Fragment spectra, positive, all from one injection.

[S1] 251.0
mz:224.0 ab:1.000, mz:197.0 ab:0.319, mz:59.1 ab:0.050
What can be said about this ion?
Likely inorganic or metal-containing ion. Estimated probability 0.80. RT = 22 s

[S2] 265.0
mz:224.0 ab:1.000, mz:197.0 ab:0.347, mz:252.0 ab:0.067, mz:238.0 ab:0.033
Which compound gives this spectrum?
Likely inorganic or metal-containing ion. This scan alone may not settle the call. Estimated probability 0.78. RT = 27 s

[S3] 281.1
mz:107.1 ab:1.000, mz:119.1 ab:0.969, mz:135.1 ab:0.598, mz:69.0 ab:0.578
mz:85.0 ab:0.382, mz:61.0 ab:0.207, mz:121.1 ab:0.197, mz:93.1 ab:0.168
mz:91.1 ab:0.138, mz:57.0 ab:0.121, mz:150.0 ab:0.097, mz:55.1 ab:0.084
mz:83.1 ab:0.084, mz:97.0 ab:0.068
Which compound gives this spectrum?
Best ion formula, uncertain: C14H21N2O4+. The call may need more than this one scan. Estimated probability 0.62. RT = 36 s.
Candidates, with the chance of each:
- C[N+](C)(C)CC(=O)NC(Cc1ccc(O)cc1)C(=O)O as [M]+ 0.35
- Val-Tyr, CC(C)C(N)C(=O)NC(Cc1ccc(O)cc1)C(=O)O as [M+H]+ 0.05
- not listed 0.60

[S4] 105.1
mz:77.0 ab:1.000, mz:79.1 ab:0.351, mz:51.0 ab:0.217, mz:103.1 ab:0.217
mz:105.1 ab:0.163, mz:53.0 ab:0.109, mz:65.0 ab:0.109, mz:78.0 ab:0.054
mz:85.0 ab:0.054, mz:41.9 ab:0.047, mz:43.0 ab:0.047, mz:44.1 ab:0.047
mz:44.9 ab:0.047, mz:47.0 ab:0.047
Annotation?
Best ion formula, uncertain: C5H13S+. RT = 36 s

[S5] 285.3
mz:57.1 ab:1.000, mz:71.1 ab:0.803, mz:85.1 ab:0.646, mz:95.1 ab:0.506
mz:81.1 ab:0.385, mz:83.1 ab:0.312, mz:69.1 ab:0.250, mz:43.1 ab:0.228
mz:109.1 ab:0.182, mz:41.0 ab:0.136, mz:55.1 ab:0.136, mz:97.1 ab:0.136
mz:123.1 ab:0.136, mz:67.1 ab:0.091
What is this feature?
Best ion formula, uncertain: C16H33N2O2+. Estimated probability 0.55. RT = 40 s

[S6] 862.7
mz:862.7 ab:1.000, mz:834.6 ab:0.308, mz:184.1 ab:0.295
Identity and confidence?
C51H93NO7P+; most likely C51H92NO7P as [M+H]+. No structure assigned. This scan alone may not settle the call. Estimated probability 0.82. RT = 48 s

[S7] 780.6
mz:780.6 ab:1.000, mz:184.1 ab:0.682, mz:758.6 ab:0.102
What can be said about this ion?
Best ion formula, uncertain: C43H84NNaO7P+. This ion alone may not settle the call. RT = 48 s

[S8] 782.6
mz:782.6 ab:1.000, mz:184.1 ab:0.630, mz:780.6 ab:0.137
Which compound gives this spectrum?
Best ion formula, uncertain: C45H85NO7P+. This scan alone may not settle the call. RT = 48 s

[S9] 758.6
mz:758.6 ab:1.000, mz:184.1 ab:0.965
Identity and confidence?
Best ion formula, uncertain: C43H85NO7P+. This scan alone may not settle the call. RT = 49 s

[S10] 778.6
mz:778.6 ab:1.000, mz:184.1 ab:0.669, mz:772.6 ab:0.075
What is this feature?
The ion is C43H82NNaO7P+. This ion alone may not settle the call. RT = 49 s

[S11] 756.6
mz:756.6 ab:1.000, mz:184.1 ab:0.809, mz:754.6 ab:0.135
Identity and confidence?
The ion is C43H83NO7P+. This scan alone may not settle the call. RT = 49 s

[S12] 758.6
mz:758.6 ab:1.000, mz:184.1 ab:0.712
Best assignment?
Best ion formula, uncertain: C43H85NO7P+. This scan alone may not settle the call. RT = 53 s

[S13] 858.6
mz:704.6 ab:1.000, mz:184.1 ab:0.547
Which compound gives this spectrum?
Best ion formula, uncertain: C46H85NO11P+. This scan alone may not settle the call. Estimated probability 0.70. RT = 73 s

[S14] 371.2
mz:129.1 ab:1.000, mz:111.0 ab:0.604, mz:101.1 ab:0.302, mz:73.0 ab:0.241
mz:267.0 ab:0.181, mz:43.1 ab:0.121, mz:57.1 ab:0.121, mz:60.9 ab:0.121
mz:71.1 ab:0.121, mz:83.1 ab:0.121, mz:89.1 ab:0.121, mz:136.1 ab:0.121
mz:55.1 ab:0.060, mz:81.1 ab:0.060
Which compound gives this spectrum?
Best ion formula, uncertain: C20H35O6+. RT = 78 s

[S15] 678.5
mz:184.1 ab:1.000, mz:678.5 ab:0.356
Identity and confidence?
The ion is C37H77NO7P+. This scan alone may not settle the call. RT = 95 s

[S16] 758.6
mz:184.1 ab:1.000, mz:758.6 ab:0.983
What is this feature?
Best ion formula, uncertain: C43H85NO7P+. This ion alone may not settle the call. RT = 102 s

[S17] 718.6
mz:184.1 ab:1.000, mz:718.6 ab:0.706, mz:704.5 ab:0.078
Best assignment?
Best ion formula, uncertain: C40H81NO7P+. This scan alone may not settle the call. RT = 108 s

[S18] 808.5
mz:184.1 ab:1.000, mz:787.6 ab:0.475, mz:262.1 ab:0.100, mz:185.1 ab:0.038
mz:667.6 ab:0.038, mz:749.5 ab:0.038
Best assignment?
Best ion formula, uncertain: C45H79NO9P+. RT = 109 s

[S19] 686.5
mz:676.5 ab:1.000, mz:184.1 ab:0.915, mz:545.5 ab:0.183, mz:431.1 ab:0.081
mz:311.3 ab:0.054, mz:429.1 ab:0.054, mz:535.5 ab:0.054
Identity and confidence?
Best ion formula, uncertain: C36H74NNaO7P+. This ion alone may not settle the call. RT = 112 s

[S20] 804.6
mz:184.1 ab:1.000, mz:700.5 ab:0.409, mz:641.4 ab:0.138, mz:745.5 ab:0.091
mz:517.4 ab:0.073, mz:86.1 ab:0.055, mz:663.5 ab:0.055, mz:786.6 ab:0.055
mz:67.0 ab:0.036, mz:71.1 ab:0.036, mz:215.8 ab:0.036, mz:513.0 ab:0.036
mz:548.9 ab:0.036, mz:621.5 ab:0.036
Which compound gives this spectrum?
Best ion formula, uncertain: C45H91NO8P+. This scan alone may not settle the call. RT = 114 s

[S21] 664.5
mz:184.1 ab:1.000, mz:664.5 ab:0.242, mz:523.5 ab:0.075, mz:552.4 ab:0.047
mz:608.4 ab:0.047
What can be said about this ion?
The ion is C36H75NO7P+. This scan alone may not settle the call. RT = 118 s

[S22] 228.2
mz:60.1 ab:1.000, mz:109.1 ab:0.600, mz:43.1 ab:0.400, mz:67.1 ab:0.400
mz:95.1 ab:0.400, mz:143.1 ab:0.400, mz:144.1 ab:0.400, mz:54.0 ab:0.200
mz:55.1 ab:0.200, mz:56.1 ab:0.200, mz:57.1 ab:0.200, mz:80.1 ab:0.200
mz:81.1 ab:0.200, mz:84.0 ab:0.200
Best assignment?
Best ion formula, uncertain: C13H26NO2+. RT = 121 s

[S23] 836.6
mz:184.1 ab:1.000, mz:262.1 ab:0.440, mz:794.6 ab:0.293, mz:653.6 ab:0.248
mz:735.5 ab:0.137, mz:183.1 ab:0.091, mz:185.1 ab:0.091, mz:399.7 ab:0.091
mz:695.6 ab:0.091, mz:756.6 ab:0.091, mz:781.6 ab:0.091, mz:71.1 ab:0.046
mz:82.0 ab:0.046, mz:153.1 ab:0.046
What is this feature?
Best ion formula, uncertain: C47H83NO9P+. RT = 129 s

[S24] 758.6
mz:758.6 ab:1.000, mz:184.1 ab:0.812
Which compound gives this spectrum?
Best ion formula, uncertain: C43H85NO7P+. This ion alone may not settle the call. RT = 129 s

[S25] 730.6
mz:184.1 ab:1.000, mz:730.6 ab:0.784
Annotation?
Best ion formula, uncertain: C41H81NO7P+. This ion alone may not settle the call. RT = 130 s

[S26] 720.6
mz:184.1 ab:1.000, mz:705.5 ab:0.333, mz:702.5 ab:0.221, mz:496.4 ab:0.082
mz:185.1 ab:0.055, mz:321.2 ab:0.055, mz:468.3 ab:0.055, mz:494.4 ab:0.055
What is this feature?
The ion is C39H79NO8P+. This scan alone may not settle the call. RT = 143 s

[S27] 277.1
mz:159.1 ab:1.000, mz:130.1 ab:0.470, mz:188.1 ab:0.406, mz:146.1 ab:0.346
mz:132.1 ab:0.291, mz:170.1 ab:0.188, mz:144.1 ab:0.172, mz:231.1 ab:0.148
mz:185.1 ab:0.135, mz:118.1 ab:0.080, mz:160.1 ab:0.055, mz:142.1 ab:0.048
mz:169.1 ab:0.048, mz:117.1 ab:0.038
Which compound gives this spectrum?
Best ion formula, uncertain: C13H17N4O3+. This scan alone may not settle the call. RT = 170 s

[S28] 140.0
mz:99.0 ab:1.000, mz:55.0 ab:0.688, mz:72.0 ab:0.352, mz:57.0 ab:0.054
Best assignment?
Likely inorganic or metal-containing ion. Estimated probability 0.80. RT = 188 s

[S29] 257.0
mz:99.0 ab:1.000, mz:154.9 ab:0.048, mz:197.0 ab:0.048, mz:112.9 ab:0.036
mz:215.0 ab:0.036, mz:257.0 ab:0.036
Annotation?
Likely inorganic or metal-containing ion. Estimated probability 0.80. RT = 193 s

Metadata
Species: Homo sapiens
Mass spectrometer: ABI Sciex 6600 TripleTOF
Sample metadata: strain: MCF-7; genotype: YEATS7 knockdown; material: breast cancer cells; sample source: MCF-7 cell; chromatography: Reversed phase; ACQUITY UPLC BEH Amide (100 x 2.1mm,1.7um)
Dataset: Untargeted metabolomic profile in control and YEATS4 knockdown MCF-7 cells
